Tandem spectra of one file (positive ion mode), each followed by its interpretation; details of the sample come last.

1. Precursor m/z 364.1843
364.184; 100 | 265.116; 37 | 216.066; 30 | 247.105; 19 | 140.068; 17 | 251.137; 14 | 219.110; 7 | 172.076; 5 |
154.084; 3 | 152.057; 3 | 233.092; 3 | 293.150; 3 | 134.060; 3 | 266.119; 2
Tentative composition C16H27N3NaO5+. Another ion of the same compound would help confirm this. Estimated probability 0.83. Eluted at 160 s.

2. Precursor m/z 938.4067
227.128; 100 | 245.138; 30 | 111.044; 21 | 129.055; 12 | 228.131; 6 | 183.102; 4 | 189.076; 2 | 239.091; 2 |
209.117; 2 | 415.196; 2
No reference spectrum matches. No confident formula. Fragments with one fitting formula: 129.055 C6H9O3+, 111.044 C6H7O2+. Eluted at 169 s.

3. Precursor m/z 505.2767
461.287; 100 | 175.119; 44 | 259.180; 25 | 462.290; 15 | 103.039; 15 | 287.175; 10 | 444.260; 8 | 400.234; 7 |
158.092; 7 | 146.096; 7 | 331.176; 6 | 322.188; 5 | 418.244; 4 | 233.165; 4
Peaks explained: 461.287 C23H37N6O4+, 259.180 C16H23N2O+, 175.119 C6H15N4O2+, 103.039 C4H7O3+. C24H37N6O6+; most likely C24H36N6O6 as [M+H]+. No structure assigned. Estimated probability 0.88. Eluted at 163 s.

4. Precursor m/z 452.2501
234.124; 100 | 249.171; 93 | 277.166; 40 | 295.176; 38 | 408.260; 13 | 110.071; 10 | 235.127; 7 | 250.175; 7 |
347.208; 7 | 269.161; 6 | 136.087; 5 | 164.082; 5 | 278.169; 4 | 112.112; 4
Fragments: 408.260 C20H34N5O4+, 347.208 C18H27N4O3+, 295.176 C14H23N4O3+, 269.161 C12H21N4O3+, 234.124 C12H16N3O2+, 110.071 C5H8N3+. Tentative composition C21H34N5O6+. Estimated probability 0.60. Eluted at 170 s.

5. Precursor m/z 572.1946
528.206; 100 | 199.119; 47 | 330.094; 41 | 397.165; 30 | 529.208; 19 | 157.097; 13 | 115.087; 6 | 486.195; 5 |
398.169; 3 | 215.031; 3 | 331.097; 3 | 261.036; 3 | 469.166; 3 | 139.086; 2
Fragments: 528.206 C21H34N7O5S2+, 486.195 C19H32N7O4S2+, 397.165 C16H25N6O4S+, 199.119 C8H15N4O2+, 157.097 C7H13N2O2+, 115.087 C5H11N2O+. C22H34N7O7S2+; most likely C22H33N7O7S2 as [M+H]+. No structure assigned. Class: Carboxylic acids and derivatives. Estimated probability 0.79. Eluted at 162 s.

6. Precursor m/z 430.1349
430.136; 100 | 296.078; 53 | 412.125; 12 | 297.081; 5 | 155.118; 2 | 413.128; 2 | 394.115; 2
Tentatively O=c1[nH]c(=O)c2nc(-c3c[nH]c4ccccc34)c(=O)n(CC(O)C(O)C(O)CO)c2[nH]1 (C19H19N5O7, [M+H]+). Estimated probability 0.63. Eluted at 166 s.
Candidates for C19H19N5O7 [M+H]+, with the chance of each: 0.63 O=c1[nH]c(=O)c2nc(-c3c[nH]c4ccccc34)c(=O)n(CC(O)C(O)C(O)CO)c2[nH]1; 0.37 something else

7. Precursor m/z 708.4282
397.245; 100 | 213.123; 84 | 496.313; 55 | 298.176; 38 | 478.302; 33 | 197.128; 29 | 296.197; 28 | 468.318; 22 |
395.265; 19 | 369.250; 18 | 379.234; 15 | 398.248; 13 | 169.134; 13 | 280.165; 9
Main product ions: 496.313 C24H42N5O6+, 298.176 C14H24N3O4+, 213.123 C10H17N2O3+, 197.128 C10H17N2O2+. [M+H]+ of C34H57N7O9; probably CC(C)C(NC(=O)C(NC(=O)C1CCCN1C(=O)C(N)C(C)O)C(C)C)C(=O)NC(C(=O)N1CCCC1C(=O)N1CCCC1C(=O)O)C(C)C or a near isomer. Estimated probability 0.80. Eluted at 164 s.
Candidates for C34H57N7O9 [M+H]+, with the chance of each: 0.80 CC(C)C(NC(=O)C(NC(=O)C1CCCN1C(=O)C(N)C(C)O)C(C)C)C(=O)NC(C(=O)N1CCCC1C(=O)N1CCCC1C(=O)O)C(C)C; 0.20 something else

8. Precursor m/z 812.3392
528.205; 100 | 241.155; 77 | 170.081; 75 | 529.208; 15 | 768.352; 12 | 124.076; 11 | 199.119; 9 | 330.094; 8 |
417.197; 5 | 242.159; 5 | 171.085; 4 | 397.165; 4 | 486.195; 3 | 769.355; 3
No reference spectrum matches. No confident formula. Fragments with one fitting formula: 170.081 C8H12NO3+, 124.076 C7H10NO+. Eluted at 165 s.

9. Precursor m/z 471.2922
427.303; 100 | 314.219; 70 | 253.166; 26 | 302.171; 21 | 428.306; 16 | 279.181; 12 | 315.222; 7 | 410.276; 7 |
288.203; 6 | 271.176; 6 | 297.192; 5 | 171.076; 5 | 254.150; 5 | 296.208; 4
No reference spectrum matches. No confident formula. Neutral losses: CO2 to 427.303. Eluted at 169 s.

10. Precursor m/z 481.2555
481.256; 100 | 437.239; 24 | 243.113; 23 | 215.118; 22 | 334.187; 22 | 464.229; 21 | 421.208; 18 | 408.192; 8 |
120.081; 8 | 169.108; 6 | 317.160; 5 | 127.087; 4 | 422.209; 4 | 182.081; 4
Peaks explained: 464.229 C25H30N5O4+, 334.187 C16H24N5O3+, 243.113 C14H15N2O2+, 215.118 C13H15N2O+. Tentative composition C25H33N6O4+. Estimated probability 0.76. Eluted at 169 s.

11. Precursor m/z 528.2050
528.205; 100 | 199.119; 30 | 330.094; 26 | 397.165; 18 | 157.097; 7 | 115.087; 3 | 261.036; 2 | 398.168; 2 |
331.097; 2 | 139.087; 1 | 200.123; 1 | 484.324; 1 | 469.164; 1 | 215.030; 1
Fragment formulas: 330.094 C13H20N3O3S2+, 199.119 C8H15N4O2+. [M+H]+ of C21H33N7O5S2; a weak lead is Pseudotetratide A, CSCCC(NC(=O)c1csc(C2CCCN2C(=O)C(CCCNC(=N)N)NC(C)=O)n1)C(=O)O or something close to it. Class: Carboxylic acids and derivatives. Estimated probability 0.52. Eluted at 164 s.
Candidates for C21H33N7O5S2 [M+H]+, with the chance of each: 0.37 Pseudotetratide A, CSCCC(NC(=O)c1csc(C2CCCN2C(=O)C(CCCNC(=N)N)NC(C)=O)n1)C(=O)O; 0.63 something else

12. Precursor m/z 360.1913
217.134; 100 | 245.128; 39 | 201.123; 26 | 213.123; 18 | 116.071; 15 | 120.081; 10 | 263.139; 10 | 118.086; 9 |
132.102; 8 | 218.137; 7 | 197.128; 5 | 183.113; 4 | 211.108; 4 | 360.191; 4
Main product ions: 245.128 C14H17N2O2+, 217.134 C13H17N2O+, 213.123 C10H17N2O3+, 201.123 C9H17N2O3+. [M+H]+ of C19H25N3O4; a weak lead is Pro-Phe-Pro, O=C(NC(Cc1ccccc1)C(=O)N1CCCC1C(=O)O)C1CCCN1 or something close to it. Estimated probability 0.51. Eluted at 165 s.
Candidates for C19H25N3O4 [M+H]+, with the chance of each: 0.28 Pro-Phe-Pro, O=C(NC(Cc1ccccc1)C(=O)N1CCCC1C(=O)O)C1CCCN1; 0.22 Phe-Pro-Pro, NC(Cc1ccccc1)C(=O)N1CCCC1C(=O)N1CCCC1C(=O)O; 0.50 something else

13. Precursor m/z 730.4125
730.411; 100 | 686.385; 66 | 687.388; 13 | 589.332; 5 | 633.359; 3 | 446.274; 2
[M+Na]+ of C34H57N7O9; probably CC(C)C(NC(=O)C(NC(=O)C1CCCN1C(=O)C(N)C(C)O)C(C)C)C(=O)NC(C(=O)N1CCCC1C(=O)N1CCCC1C(=O)O)C(C)C or a near isomer. Another ion of the same compound would help confirm this. Estimated probability 0.75. Eluted at 158 s.

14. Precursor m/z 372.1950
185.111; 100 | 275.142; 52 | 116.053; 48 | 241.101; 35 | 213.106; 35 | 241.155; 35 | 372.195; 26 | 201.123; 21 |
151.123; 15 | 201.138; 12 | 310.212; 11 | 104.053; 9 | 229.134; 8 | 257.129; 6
C17H30N3O4S+; most likely C17H29N3O4S as [M+H]+. No structure assigned. A better scan would help confirm this. Estimated probability 0.76. Eluted at 155 s.

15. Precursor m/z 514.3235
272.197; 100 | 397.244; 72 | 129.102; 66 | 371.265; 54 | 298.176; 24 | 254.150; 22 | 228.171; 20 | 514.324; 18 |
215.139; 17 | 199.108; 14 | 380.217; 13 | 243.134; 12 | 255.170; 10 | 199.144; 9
Peaks explained: 397.244 C19H33N4O5+, 371.265 C18H35N4O4+, 272.197 C13H26N3O3+, 129.102 C6H13N2O+. [M+H]+ of C24H43N5O7; a weak lead is CC(C)C(NC(=O)NC(C(=O)NC1CCCCNC(=O)CC(O)C(C(C)C)NC1=O)C(C)C)C(=O)O or something close to it. Estimated probability 0.50. Eluted at 177 s.
Candidates for C24H43N5O7 [M+H]+, with the chance of each: 0.29 CC(C)C(NC(=O)NC(C(=O)NC1CCCCNC(=O)CC(O)C(C(C)C)NC1=O)C(C)C)C(=O)O; 0.71 something else

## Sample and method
Sample origin: Pseudomonas sp. NP10-3
Acquired on: Q Exactive
Study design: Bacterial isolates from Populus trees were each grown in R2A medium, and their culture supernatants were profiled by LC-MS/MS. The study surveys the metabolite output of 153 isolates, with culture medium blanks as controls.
Run details: material: culture supernatant; medium: R2A; strain: Pseudomonas sp. NP10-3; method: C18 reverse phase, positive mode, Q Exactive; extract: methanol-water (1:1)
Title: Populus trees 153 microbial isolates
